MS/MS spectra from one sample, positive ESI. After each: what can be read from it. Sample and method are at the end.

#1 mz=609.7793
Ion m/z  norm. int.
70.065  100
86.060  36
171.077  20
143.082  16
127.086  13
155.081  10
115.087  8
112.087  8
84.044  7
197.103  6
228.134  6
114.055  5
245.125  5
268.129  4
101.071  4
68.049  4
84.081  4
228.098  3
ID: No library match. No confident formula. Fragments with one fitting formula: 171.077 C7H11N2O3+, 155.081 C7H11N2O2+, 143.082 C6H11N2O2+, 127.086 C6H11N2O+, 115.087 C5H11N2O+, 112.087 C5H10N3+, 86.060 C4H8NO+, 70.065 C4H8N+. Collision energy 50.

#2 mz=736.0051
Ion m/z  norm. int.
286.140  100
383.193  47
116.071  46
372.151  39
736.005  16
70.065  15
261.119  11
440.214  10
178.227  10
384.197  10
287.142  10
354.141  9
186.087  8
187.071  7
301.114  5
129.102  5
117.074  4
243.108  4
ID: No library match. No confident formula. Fragments with one fitting formula: 116.071 C5H10NO2+, 70.065 C4H8N+. Collision energy 15.

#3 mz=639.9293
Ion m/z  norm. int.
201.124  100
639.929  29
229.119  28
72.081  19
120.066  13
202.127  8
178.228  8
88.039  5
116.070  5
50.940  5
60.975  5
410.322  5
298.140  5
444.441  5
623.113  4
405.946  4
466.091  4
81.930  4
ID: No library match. No confident formula. Fragments with one fitting formula: 120.066 C4H10NO3+, 72.081 C4H10N+. Collision energy 20.

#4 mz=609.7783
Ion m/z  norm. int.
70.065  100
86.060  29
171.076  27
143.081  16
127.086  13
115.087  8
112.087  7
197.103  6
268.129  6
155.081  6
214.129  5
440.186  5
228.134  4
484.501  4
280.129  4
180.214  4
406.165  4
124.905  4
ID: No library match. No confident formula. Fragments with one fitting formula: 143.081 C6H11N2O2+, 115.087 C5H11N2O+, 112.087 C5H10N3+, 86.060 C4H8NO+, 70.065 C4H8N+. Collision energy 50.

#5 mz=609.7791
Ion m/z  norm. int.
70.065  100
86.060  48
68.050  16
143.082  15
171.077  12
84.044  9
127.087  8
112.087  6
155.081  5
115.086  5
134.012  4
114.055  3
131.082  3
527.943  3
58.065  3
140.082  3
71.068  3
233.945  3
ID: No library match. No confident formula. Fragments with one fitting formula: 171.077 C7H11N2O3+, 143.082 C6H11N2O2+, 127.087 C6H11N2O+, 112.087 C5H10N3+, 86.060 C4H8NO+, 84.044 C4H6NO+, 70.065 C4H8N+, 68.050 C4H6N+. Collision energy 80.

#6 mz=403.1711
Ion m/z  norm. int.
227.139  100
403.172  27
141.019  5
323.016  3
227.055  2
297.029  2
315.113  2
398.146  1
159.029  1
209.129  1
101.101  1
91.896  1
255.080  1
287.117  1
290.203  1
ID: Tentative composition C17H27N2O9+. Confidence 0.59. Collision energy 20.

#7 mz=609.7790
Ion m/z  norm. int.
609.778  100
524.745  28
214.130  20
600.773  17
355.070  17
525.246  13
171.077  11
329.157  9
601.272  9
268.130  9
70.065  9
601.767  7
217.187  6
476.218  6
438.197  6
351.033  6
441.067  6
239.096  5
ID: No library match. No confident formula. Fragments with one fitting formula: 171.077 C7H11N2O3+, 70.065 C4H8N+. Collision energy 20.

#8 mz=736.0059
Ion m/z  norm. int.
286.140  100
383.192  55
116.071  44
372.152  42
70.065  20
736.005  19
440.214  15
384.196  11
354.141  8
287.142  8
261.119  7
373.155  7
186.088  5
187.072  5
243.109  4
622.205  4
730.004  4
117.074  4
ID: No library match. No confident formula. Fragments with one fitting formula: 116.071 C5H10NO2+, 70.065 C4H8N+. Collision energy 15.

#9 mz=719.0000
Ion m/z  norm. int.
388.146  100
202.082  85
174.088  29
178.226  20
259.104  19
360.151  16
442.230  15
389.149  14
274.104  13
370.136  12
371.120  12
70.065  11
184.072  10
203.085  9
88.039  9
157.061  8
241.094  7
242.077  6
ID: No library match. No confident formula. Fragments with one fitting formula: 174.088 C6H12N3O3+, 157.061 C6H9N2O3+, 88.039 C3H6NO2+, 70.065 C4H8N+. Collision energy 20.

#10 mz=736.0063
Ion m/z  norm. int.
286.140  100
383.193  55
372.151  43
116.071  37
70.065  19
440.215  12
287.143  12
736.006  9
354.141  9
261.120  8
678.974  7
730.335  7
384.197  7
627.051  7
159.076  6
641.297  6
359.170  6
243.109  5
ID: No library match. No confident formula. Fragments with one fitting formula: 116.071 C5H10NO2+, 70.065 C4H8N+. Collision energy 15.

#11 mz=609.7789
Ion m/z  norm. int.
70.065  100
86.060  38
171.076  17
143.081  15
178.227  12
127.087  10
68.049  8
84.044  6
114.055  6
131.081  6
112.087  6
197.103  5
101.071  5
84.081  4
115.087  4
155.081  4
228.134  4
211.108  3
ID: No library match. No confident formula. Fragments with one fitting formula: 171.076 C7H11N2O3+, 143.081 C6H11N2O2+, 127.087 C6H11N2O+, 114.055 C5H8NO2+, 86.060 C4H8NO+, 84.044 C4H6NO+, 70.065 C4H8N+, 68.049 C4H6N+. Collision energy 60.

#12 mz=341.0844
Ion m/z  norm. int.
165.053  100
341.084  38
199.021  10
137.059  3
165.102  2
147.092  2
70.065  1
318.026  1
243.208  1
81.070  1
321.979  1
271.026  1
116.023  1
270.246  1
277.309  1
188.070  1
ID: Tentative composition C13H18NaO9+. Confidence 0.53. Collision energy 20.

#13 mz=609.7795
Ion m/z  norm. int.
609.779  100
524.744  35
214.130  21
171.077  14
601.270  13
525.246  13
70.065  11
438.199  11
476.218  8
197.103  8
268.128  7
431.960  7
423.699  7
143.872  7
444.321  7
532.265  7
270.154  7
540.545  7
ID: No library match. No confident formula. Fragments with one fitting formula: 171.077 C7H11N2O3+, 70.065 C4H8N+. Collision energy 20.

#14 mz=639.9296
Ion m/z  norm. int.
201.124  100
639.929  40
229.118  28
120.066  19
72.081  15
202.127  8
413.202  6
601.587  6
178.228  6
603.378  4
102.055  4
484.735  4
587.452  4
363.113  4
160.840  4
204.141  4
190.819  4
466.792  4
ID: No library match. No confident formula. Fragments with one fitting formula: 120.066 C4H10NO3+, 72.081 C4H10N+. Collision energy 20.

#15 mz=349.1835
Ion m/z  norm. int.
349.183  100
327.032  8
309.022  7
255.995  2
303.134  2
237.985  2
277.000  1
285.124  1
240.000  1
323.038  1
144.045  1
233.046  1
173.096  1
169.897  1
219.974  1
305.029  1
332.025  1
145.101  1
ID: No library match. No confident formula. Fragments with one fitting formula: 173.096 C12H13O+, 145.101 C11H13+. Collision energy 20.

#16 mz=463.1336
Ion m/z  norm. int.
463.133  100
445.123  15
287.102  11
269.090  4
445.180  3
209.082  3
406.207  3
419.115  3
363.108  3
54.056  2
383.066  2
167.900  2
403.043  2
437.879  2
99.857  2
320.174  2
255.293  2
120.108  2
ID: Tentative composition C19H24N2NaO10+. This scan alone may not settle the call. Collision energy 20.

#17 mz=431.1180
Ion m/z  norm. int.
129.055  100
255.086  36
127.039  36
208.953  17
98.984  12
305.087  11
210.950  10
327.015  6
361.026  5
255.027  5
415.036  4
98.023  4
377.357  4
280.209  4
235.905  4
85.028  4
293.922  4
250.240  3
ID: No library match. No confident formula. Neutral losses: C6H8O6 to 255.086. Fragments with one fitting formula: 129.055 C6H9O3+, 127.039 C6H7O3+. Collision energy 20.

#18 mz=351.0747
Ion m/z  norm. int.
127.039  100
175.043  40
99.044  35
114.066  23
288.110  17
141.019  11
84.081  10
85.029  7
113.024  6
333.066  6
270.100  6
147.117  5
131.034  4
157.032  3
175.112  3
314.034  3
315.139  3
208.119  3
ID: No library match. No confident formula. Neutral losses: C6H8O6 to 175.043. Fragments with one fitting formula: 147.117 C11H15+, 141.019 C6H5O4+, 127.039 C6H7O3+, 114.066 C4H8N3O+, 113.024 C5H5O3+, 99.044 C5H7O2+, 85.029 C4H5O2+, 84.081 C5H10N+. Collision energy 25.

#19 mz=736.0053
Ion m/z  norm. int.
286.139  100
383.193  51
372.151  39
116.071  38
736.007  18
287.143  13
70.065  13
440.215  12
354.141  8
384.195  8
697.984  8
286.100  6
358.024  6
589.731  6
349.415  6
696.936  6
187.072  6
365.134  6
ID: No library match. No confident formula. Fragments with one fitting formula: 116.071 C5H10NO2+, 70.065 C4H8N+. Collision energy 15.

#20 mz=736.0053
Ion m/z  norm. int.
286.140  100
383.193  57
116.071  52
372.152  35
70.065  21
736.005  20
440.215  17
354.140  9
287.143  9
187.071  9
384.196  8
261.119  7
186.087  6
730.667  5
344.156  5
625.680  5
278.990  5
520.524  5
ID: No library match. No confident formula. Fragments with one fitting formula: 116.071 C5H10NO2+, 70.065 C4H8N+. Collision energy 15.

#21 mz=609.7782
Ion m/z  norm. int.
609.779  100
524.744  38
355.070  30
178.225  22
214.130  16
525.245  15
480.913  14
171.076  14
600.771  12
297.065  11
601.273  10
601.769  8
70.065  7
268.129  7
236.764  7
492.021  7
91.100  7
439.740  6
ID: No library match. No confident formula. Fragments with one fitting formula: 171.076 C7H11N2O3+, 70.065 C4H8N+. Collision energy 20.

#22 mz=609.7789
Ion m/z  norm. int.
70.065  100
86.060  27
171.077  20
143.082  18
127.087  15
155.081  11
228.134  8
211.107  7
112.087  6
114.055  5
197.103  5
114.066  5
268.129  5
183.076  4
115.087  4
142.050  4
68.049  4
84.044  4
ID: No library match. No confident formula. Fragments with one fitting formula: 171.077 C7H11N2O3+, 155.081 C7H11N2O2+, 143.082 C6H11N2O2+, 127.087 C6H11N2O+, 114.055 C5H8NO2+, 112.087 C5H10N3+, 86.060 C4H8NO+, 70.065 C4H8N+. Collision energy 50.

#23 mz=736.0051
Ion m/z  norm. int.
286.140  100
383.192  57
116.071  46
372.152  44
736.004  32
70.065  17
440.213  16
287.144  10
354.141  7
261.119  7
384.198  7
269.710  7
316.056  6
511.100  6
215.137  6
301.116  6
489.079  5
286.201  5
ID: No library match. No confident formula. Fragments with one fitting formula: 116.071 C5H10NO2+, 70.065 C4H8N+. Collision energy 15.

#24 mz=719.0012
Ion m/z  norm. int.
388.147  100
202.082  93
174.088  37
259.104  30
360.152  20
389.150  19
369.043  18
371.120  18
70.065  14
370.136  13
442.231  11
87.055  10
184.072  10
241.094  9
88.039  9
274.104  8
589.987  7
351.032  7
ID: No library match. No confident formula. Fragments with one fitting formula: 174.088 C6H12N3O3+, 88.039 C3H6NO2+, 87.055 C3H7N2O+, 70.065 C4H8N+. Collision energy 20.

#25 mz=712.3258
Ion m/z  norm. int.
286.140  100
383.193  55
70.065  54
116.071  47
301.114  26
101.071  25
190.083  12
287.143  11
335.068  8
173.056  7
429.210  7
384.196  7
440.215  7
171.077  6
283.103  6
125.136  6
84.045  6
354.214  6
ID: C29H46N9O12+; most likely C29H45N9O12 as [M+H]+. No structure assigned. Confidence 0.89. Collision energy 20.

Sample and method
Source given for the study: Homo sapiens
Dataset: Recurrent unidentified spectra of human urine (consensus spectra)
